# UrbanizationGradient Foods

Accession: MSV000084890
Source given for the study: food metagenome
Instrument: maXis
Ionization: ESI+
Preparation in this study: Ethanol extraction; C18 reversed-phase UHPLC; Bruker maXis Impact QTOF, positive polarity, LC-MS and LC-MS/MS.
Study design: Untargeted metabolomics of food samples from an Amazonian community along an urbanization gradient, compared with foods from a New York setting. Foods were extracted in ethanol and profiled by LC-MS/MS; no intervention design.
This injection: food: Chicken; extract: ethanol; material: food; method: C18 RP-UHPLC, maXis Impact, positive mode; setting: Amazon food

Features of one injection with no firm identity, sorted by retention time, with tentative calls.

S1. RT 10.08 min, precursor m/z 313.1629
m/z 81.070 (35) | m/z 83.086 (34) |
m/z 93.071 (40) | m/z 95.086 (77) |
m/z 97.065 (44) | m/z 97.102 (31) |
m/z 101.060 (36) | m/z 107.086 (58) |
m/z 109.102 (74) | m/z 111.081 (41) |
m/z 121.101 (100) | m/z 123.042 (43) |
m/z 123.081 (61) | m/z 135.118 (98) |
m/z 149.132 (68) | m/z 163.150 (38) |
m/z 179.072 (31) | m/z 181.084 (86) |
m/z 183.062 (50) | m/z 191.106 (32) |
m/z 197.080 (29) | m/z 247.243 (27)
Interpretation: Ion formula probably C14H26NaO6+. The call may need more than this one scan.
Peak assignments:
m/z 81.070 C6H9+
m/z 83.086 C6H11+
m/z 95.086 C7H11+
m/z 97.065 C6H9O+
m/z 97.102 C7H13+
m/z 101.060 C5H9O2+
m/z 107.086 C8H11+
m/z 109.102 C8H13+
m/z 111.081 C7H11O+
m/z 121.101 C9H13+
m/z 135.118 C10H15+
m/z 149.132 C11H17+
m/z 181.084 C8H14NaO3+
m/z 191.106 C10H16NaO2+

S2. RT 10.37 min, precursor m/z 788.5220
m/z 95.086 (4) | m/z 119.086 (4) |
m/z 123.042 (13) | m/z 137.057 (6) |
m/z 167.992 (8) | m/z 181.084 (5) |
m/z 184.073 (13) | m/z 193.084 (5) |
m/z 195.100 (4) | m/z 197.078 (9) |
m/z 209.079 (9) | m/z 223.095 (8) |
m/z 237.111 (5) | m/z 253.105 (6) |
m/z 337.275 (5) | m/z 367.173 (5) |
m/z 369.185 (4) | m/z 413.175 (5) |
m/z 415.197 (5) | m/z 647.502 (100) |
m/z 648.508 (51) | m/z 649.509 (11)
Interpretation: Ion formula probably C45H75NO8P+.

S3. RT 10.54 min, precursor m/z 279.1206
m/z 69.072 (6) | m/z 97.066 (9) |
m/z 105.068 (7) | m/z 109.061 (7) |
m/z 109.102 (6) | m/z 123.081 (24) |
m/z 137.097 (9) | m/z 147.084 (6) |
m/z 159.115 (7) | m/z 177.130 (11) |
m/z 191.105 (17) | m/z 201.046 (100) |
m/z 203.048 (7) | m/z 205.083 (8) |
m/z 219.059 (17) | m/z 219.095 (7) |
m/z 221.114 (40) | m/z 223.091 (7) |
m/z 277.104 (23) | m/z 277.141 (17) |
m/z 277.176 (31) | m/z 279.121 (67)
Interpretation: Low-mass fragments fit 137.097 C9H13O+, 109.102 C8H13+. Formula: undetermined. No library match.

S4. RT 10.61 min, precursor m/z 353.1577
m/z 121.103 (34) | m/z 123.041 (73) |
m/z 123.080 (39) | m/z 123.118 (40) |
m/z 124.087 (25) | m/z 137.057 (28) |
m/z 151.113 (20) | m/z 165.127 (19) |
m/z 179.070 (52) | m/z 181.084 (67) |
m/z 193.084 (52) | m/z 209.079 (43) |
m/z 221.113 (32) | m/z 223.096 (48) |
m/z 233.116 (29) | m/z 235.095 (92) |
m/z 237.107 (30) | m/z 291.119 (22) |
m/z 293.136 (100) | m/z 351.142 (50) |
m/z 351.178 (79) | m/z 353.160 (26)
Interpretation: Ion formula probably C16H26NaO7+.
Peak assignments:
m/z 123.118 C9H15+
m/z 181.084 C8H14NaO3+
m/z 193.084 C9H14NaO3+
m/z 233.116 C12H18NaO3+
m/z 235.095 C11H16NaO4+
m/z 293.136 C14H22NaO5+ (loss of C2H4O2)
m/z 353.160 C16H26NaO7+ (precursor)

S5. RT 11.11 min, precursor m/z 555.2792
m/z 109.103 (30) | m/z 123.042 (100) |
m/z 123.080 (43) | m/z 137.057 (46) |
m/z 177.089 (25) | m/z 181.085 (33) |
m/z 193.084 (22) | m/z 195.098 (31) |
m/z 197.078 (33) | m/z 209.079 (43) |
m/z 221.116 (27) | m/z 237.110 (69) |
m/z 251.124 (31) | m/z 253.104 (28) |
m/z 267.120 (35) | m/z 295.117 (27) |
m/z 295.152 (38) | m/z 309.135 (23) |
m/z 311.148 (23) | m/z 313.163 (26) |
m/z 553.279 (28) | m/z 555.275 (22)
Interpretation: Formula: undetermined. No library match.

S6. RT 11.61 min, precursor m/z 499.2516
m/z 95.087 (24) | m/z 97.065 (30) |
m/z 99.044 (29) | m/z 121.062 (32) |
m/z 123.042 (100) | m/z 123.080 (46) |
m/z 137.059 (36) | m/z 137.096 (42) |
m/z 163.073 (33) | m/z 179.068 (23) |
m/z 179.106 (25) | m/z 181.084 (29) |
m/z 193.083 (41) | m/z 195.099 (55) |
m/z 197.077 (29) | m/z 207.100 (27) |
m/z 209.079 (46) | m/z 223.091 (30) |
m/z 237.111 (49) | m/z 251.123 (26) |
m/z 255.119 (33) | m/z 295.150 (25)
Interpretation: Low-mass fragments fit 137.096 C9H13O+, 99.044 C5H7O2+. Formula: undetermined. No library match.

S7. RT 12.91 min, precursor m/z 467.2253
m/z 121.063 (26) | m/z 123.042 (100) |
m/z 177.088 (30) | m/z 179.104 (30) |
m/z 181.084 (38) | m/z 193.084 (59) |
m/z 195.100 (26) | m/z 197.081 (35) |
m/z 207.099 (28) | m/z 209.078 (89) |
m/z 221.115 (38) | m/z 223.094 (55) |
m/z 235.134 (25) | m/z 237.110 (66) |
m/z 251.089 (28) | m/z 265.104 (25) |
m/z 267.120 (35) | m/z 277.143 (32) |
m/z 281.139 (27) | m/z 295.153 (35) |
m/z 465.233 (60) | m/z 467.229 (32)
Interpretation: Tentative formulas, best first: C22H36NaO9+, score 0.26. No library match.

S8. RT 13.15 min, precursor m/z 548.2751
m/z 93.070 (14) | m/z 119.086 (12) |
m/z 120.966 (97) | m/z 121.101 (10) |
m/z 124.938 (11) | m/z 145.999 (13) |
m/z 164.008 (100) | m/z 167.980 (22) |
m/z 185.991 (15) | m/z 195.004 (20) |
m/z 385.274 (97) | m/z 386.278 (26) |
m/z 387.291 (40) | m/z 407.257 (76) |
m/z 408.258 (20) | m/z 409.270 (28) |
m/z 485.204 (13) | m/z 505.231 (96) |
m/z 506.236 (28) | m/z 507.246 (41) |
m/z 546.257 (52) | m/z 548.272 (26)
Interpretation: Tentatively the lipid LPE 22:6 (C27H44NO7P, [M+Na]+).
